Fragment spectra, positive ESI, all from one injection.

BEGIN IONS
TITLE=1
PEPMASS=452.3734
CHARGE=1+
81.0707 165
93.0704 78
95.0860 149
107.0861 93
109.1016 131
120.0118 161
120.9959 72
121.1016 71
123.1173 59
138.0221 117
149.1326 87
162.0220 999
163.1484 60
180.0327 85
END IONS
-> Low-mass fragments fit 163.1484 C12H19+, 149.1326 C11H17+, 123.1173 C9H15+, 109.1016 C8H13+, 107.0861 C8H11+, 95.0860 C7H11+, 93.0704 C7H9+. No formula scored well. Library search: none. Eluted at 6.5 min.

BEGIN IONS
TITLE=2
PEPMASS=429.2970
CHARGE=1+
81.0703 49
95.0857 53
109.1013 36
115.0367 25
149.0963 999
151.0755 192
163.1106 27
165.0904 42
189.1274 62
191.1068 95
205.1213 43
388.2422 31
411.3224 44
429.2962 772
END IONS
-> Likely Methyl Deoxycholate, COC(=O)CCC(C)C1CCC2C3CCC4CC(O)CCC4(C)C3CC(O)C12C or a close isomer (C25H42O4, [M+Na]+). Another ion of the same compound would help confirm this. Eluted at 6.5 min.
Annotated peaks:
m/z 81.0703 C6H9+
m/z 95.0857 C7H11+
m/z 149.0963 C10H13O+
m/z 151.0755 C9H11O2+
m/z 165.0904 C10H13O2+
m/z 189.1274 C13H17O+
m/z 191.1068 C12H15O2+
m/z 205.1213 C11H18NaO2+
m/z 429.2962 C25H42NaO4+ precursor

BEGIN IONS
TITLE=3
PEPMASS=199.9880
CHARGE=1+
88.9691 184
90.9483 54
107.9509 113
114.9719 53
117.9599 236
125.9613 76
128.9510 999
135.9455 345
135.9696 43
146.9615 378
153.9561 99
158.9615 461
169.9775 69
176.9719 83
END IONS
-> Likely inorganic or metal-containing ion. Eluted at 6.6 min.

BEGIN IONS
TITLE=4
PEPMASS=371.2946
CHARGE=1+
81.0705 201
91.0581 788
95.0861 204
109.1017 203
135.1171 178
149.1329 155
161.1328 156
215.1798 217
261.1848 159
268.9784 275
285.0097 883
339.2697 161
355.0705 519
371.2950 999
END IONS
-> The ion is C25H39O2+. Class: Steroids and steroid derivatives. Eluted at 6.6 min.
Annotated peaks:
m/z 81.0705 C6H9+
m/z 95.0861 C7H11+
m/z 109.1017 C8H13+
m/z 135.1171 C10H15+
m/z 149.1329 C11H17+
m/z 161.1328 C12H17+
m/z 215.1798 C16H23+
m/z 261.1848 C17H25O2+
m/z 339.2697 C24H35O+
m/z 371.2950 C25H39O2+ precursor

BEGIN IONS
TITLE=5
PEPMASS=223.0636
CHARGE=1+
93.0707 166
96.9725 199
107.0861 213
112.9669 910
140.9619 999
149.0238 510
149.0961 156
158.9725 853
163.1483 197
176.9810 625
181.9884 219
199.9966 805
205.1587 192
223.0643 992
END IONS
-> Low-mass fragments fit 107.0861 C8H11+. No formula scored well. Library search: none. Eluted at 6.6 min.

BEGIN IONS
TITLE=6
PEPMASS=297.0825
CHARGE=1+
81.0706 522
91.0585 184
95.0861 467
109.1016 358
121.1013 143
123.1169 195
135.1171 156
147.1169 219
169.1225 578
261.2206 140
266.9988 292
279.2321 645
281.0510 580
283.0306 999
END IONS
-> Low-mass fragments fit 95.0861 C7H11+, 81.0706 C6H9+. No formula scored well. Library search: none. Eluted at 6.6 min.

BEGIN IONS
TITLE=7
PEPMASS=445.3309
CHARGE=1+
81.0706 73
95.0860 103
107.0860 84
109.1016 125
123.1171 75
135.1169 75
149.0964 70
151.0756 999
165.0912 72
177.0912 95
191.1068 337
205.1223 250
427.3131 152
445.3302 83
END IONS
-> C28H45O4+; most likely C28H44O4 as [M+H]+. No structure assigned. Eluted at 6.6 min.
Annotated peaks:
m/z 81.0706 C6H9+
m/z 95.0860 C7H11+
m/z 107.0860 C8H11+
m/z 109.1016 C8H13+
m/z 123.1171 C9H15+
m/z 135.1169 C10H15+
m/z 149.0964 C10H13O+
m/z 151.0756 C9H11O2+
m/z 165.0912 C10H13O2+
m/z 177.0912 C11H13O2+
m/z 191.1068 C12H15O2+
m/z 205.1223 C13H17O2+
m/z 445.3302 C28H45O4+ precursor

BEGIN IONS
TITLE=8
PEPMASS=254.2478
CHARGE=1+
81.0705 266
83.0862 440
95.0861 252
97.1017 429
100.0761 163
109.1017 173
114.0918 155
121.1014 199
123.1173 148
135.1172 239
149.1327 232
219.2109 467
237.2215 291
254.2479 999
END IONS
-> C16H32NO+; most likely C16H31NO as [M+H]+. No structure assigned. Eluted at 6.7 min.
Annotated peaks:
m/z 81.0705 C6H9+
m/z 83.0862 C6H11+
m/z 95.0861 C7H11+
m/z 97.1017 C7H13+
m/z 100.0761 C5H10NO+
m/z 109.1017 C8H13+
m/z 114.0918 C6H12NO+
m/z 123.1173 C9H15+
m/z 135.1172 C10H15+
m/z 219.2109 C16H27+
m/z 237.2215 C16H29O+
m/z 254.2479 C16H32NO+ precursor

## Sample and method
Sample origin: Mus musculus
Instrument: Q Exactive
Preparation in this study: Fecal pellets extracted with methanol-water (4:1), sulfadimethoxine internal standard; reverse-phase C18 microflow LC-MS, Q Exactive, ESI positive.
Sample metadata: health: healthy; extract: methanol-water (4:1); diet phase: returned to normal diet; time: day 12; method: C18 reverse phase, ESI positive, Q Exactive, microflow; treatment: iron-deficient diet; material: feces
Project: 09182020 Mouse diet study microflow
